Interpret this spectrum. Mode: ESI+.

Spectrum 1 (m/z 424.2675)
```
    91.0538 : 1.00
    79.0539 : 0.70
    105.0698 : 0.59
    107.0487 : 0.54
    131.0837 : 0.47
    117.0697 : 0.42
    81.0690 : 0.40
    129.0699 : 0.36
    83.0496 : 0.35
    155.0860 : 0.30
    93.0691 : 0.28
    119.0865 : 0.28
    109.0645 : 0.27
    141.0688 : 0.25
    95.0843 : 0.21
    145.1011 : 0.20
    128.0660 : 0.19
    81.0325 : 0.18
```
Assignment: Best ion formula, uncertain: C23H38NO6+. This scan alone may not settle the call. tR 184 s.

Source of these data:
Species: Mus musculus
Mass spectrometer: maXis
Health: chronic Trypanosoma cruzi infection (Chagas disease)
Material: heart tissue
Project: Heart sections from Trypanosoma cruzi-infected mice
